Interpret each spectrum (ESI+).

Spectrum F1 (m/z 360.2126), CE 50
ions = [(69.0697, 41, "C5H9+"), (70.0650, 43, "C4H8N+"), (72.0806, 43, "C4H10N+"), (84.0808, 51, "C5H10N+"), (86.0963, 999, "C5H12N+"), (199.1803, 98, "C11H23N2O+")]
-> C16H30N3O6+; most likely C16H29N3O6 as [M+H]+. No structure assigned. RT 5.2 min.
Chance of each structure for C16H29N3O6 [M+H]+: Ile-Ile-Asp, CCC(C)C(N)C(=O)NC(C(=O)NC(CC(=O)O)C(=O)O)C(C)CC, p=0.11 | Ile-Leu-Asp, CCC(C)C(N)C(=O)NC(CC(C)C)C(=O)NC(CC(=O)O)C(=O)O, p=0.09 | Leu-Ile-Asp, CCC(C)C(NC(=O)C(N)CC(C)C)C(=O)NC(CC(=O)O)C(=O)O, p=0.08 | Leu-Leu-Asp, CC(C)CC(N)C(=O)NC(CC(C)C)C(=O)NC(CC(=O)O)C(=O)O, p=0.06 | other, p=0.66

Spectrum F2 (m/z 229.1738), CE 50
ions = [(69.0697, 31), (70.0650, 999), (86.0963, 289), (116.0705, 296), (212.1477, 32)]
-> The ion is C11H22N3O2+. The selected precursor is its M+1 isotope peak. The spectrum may be mixed. RT 5.2 min.

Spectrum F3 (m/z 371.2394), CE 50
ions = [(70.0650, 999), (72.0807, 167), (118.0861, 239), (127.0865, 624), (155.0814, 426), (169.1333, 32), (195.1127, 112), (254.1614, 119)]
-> By mass alone: 155.0814 C7H11N2O2+, 127.0865 C6H11N2O+, 118.0861 C5H12NO2+, 72.0807 C4H10N+, 70.0650 C4H8N+. Possible markers: 70.0650 (proline immonium). Formula candidates: C16H31N6O4+ 0.44. The spectrum may be mixed. RT 5.2 min.

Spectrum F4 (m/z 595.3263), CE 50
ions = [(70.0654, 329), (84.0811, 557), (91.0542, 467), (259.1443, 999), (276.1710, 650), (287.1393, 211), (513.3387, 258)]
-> By mass alone: 91.0542 C7H7+, 84.0811 C5H10N+, 70.0654 C4H8N+. Possible markers: 91.0542 (benzyl or tropylium), 84.0811 (lysine or pipecolate immonium), 70.0654 (proline immonium). RT 5.2 min.

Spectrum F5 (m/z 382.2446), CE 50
ions = [(83.0604, 83, "C4H7N2+"), (86.0963, 116, "C5H12N+"), (93.0449, 49, "C5H5N2+"), (95.0604, 60, "C5H7N2+"), (110.0712, 999, "C5H8N3+"), (156.0768, 35), (166.0612, 113, "C7H8N3O2+"), (178.1338, 141, "C10H16N3+"), (190.1342, 35), (223.1548, 109, "C11H19N4O+"), (234.1237, 81, "C12H16N3O2+"), (251.1502, 161, "C12H19N4O2+"), (269.1605, 107, "C12H21N4O3+")]
-> [M+H]+ of C18H31N5O4; a weak lead is CCC(C)C(N)C(=O)NC(Cc1cnc[nH]1)C(=O)NC(CC(C)C)C(=O)O or something close to it. RT 5.2 min.
Chance of each structure for C18H31N5O4 [M+H]+: CC(C)CC(N)C(=O)NC(Cc1cnc[nH]1)C(=O)NC(CC(C)C)C(=O)O, p=0.15 | CCC(C)C(NC(=O)C(Cc1cnc[nH]1)NC(=O)C(N)CC(C)C)C(=O)O, p=0.09 | CCC(C)C(N)C(=O)NC(Cc1cnc[nH]1)C(=O)NC(CC(C)C)C(=O)O, p=0.05 | CCC(C)C(N)C(=O)NC(Cc1cnc[nH]1)C(=O)NC(C(=O)O)C(C)CC, p=0.04 | other, p=0.67

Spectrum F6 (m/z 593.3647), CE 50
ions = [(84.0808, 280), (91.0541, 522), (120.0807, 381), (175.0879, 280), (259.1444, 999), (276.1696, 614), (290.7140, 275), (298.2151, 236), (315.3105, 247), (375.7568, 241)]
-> By mass alone: 120.0807 C8H10N+, 91.0541 C7H7+, 84.0808 C5H10N+. Possible markers: 120.0807 (phenylalanine immonium), 91.0541 (benzyl or tropylium), 84.0808 (lysine or pipecolate immonium). RT 5.2 min.

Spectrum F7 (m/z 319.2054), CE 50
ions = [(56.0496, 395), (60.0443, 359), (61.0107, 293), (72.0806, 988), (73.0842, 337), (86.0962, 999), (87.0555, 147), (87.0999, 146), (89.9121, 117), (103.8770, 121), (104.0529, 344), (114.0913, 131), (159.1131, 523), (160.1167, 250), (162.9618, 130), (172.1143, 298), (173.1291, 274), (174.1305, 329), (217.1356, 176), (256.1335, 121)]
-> C14H28N3O5+; most likely C14H27N3O5 as [M+H]+. No structure assigned. The selected precursor is its M+1 isotope peak. RT 5.2 min.

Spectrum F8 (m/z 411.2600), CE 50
ions = [(70.0650, 999, "C4H8N+"), (72.0807, 249, "C4H10N+"), (116.0706, 160, "C5H10NO2+"), (171.1492, 48, "C9H19N2O+"), (213.1234, 403, "C10H17N2O3+")]
-> [M+H]+ of C20H34N4O5; a weak lead is CC(C)C(N)C(=O)NC(C(=O)N1CCCC1C(=O)N1CCCC1C(=O)O)C(C)C or something close to it. RT 5.2 min.
Chance of each structure for C20H34N4O5 [M+H]+: CC(C)C(N)C(=O)NC(C(=O)N1CCCC1C(=O)N1CCCC1C(=O)O)C(C)C, p=0.49 | other, p=0.51

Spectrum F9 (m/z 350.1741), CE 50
ions = [(55.0543, 63, "C4H7+"), (56.0494, 206, "C3H6N+"), (58.0652, 62, "C3H8N+"), (68.9980, 33), (72.0807, 871, "C4H10N+"), (74.0600, 423, "C3H8NO+"), (84.0443, 88, "C4H6NO+"), (101.0709, 255, "C4H9N2O+"), (104.0529, 58, "C4H10NS+"), (108.0801, 36), (110.0966, 55, "C7H12N+"), (128.1071, 227, "C7H14NO+"), (129.1022, 71, "C6H13N2O+"), (133.0321, 41, "C5H9O2S+"), (150.0585, 74, "C5H12NO2S+"), (162.0209, 36), (173.1283, 999, "C8H17N2O2+"), (177.1581, 36), (273.3058, 35)]
-> [M+H]+ of C14H27N3O5S; a weak lead is Thr-Val-Met, CSCCC(NC(=O)C(NC(=O)C(N)C(C)O)C(C)C)C(=O)O or something close to it. Likely class: Carboxylic acids and derivatives. RT 5.2 min.
Chance of each structure for C14H27N3O5S [M+H]+: Thr-Val-Met, CSCCC(NC(=O)C(NC(=O)C(N)C(C)O)C(C)C)C(=O)O, p=0.68 | Val-Thr-Met, CSCCC(NC(=O)C(NC(=O)C(N)C(C)C)C(C)O)C(=O)O, p=0.05 | other, p=0.27

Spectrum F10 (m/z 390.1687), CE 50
ions = [(56.0494, 526, "C3H6N+"), (74.0236, 999, "C2H4NO2+"), (75.0264, 384), (84.0447, 499, "C4H6NO+"), (86.0963, 703, "C5H12N+"), (102.0548, 135, "C4H8NO2+"), (129.0657, 183, "C5H9N2O2+"), (149.0269, 300, "C5H9O3S+"), (166.0532, 708, "C5H12NO3S+"), (197.1289, 330, "C10H17N2O2+")]
-> C16H28N3O6S+; most likely C16H27N3O6S as [M+H]+. No structure assigned. Likely class: Polypeptides. RT 5.2 min.
Chance of each structure for C16H27N3O6S [M+H]+: CCC(C)C(NC(=O)C1CCC(=O)N1)C(=O)NC(CCS(C)=O)C(=O)O (in silico), p=0.11 | CC(C)CC(NC(=O)C1CCC(=O)N1)C(=O)NC(CCS(C)=O)C(=O)O (in silico), p=0.03 | other, p=0.86

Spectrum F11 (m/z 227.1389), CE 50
ions = [(58.0652, 80, "C3H8N+"), (68.0495, 88, "C4H6N+"), (69.0699, 56, "C5H9+"), (70.0650, 524, "C4H8N+"), (71.0683, 143), (72.0810, 69, "C4H10N+"), (84.0443, 84, "C4H6NO+"), (84.0807, 264, "C5H10N+"), (85.0840, 119), (86.0963, 290, "C5H12N+"), (108.0682, 107, "C6H8N2+•"), (125.0708, 340, "C6H9N2O+"), (126.0745, 338), (137.1072, 548, "C8H13N2+ (loss of C3H6O3)"), (153.1390, 69, "C9H17N2+ (loss of C2H2O3)"), (154.0735, 66), (155.0768, 70), (181.1337, 76, "C10H17N2O+ (loss of CH2O2)"), (182.1376, 94), (210.1318, 999), (211.1446, 58), (227.1355, 311)]
-> C11H19N2O3+; most likely C11H18N2O3 as [M+H]+. No structure assigned. The spectrum may be mixed. RT 5.2 min.
Chance of each structure for C11H18N2O3 [M+H]+: cyclo(2-Hydroxy-Pro-Leu), CC(C)CC1NC(=O)C2(O)CCCN2C1=O, p=0.11 | CCC(C)C1(O)NC(=O)C2CCCN2C1=O, p=0.05 | CC(C)CC1NC(=O)C2C(O)CCN2C1=O, p=0.05 | CCC(C)C1NC(=O)C2CCC(O)N2C1=O, p=0.04 | other, p=0.75

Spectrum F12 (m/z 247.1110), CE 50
ions = [(56.0494, 79, "C3H6N+"), (61.0107, 40, "C2H5S+"), (70.0650, 999, "C4H8N+"), (86.0963, 37), (104.0530, 37), (116.0707, 70, "C5H10NO2+"), (120.0808, 43, "C8H10N+")]
-> Likely Methionylproline, CSCCC(N)C(=O)N1CCCC1C(=O)O or a close isomer (C10H18N2O3S, [M+H]+). RT 5.2 min.
Chance of each structure for C10H18N2O3S [M+H]+: Methionylproline, CSCCC(N)C(=O)N1CCCC1C(=O)O, p=0.73 | Prolyl-Methionine, CSCCC(NC(=O)C1CCCN1)C(=O)O, p=0.04 | other, p=0.23

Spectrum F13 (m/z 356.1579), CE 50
ions = [(69.0699, 77, "C5H9+"), (70.0652, 83, "C4H8N+"), (84.0442, 303, "C4H6NO+"), (86.0963, 999, "C5H12N+"), (98.0961, 119, "C6H12N+"), (121.8878, 56), (129.0661, 74, "C5H9N2O2+"), (132.1019, 199, "C6H14NO2+"), (197.1286, 164, "C10H17N2O2+"), (303.6967, 50)]
-> C14H27KN3O5+; most likely C14H27N3O5 as [M+K]+. No structure assigned. Another ion of the same compound would help confirm this. RT 5.2 min.

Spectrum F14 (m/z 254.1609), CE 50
ions = [(70.0650, 184, "C4H8N+"), (98.0599, 140, "C5H8NO+"), (125.0708, 184, "C6H9N2O+"), (167.1179, 216, "C9H15N2O+ (loss of C2H5N3O)"), (194.1284, 80, "C10H16N3O+ (loss of CH4N2O)"), (195.1127, 999, "C10H15N2O2+ (loss of CH5N3)"), (237.1344, 32), (254.1611, 285, "C11H20N5O2+ (precursor)")]
-> [M+H]+ of C11H19N5O2; a weak lead is Verpacamide A, NC(N)=NCCCC1NC(=O)C2CCCN2C1=O or something close to it. Likely class: Carboxylic acids and derivatives. RT 5.2 min.
Chance of each structure for C11H19N5O2 [M+H]+: Verpacamide A, NC(N)=NCCCC1NC(=O)C2CCCN2C1=O, p=0.59 | other, p=0.41

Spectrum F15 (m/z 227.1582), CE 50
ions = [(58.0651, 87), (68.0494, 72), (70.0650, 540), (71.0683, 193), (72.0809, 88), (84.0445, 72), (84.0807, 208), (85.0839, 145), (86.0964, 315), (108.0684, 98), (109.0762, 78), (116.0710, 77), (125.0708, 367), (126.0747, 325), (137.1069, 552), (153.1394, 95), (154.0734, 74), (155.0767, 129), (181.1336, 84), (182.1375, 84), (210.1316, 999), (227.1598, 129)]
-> C11H20N3O2+; most likely C11H19N3O2 as [M+H]+. No structure assigned. Likely class: Carboxylic acids and derivatives. The selected precursor is its M+1 isotope peak. RT 5.2 min.

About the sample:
MS platform: Thermo Orbitrap Exploris 240
Sample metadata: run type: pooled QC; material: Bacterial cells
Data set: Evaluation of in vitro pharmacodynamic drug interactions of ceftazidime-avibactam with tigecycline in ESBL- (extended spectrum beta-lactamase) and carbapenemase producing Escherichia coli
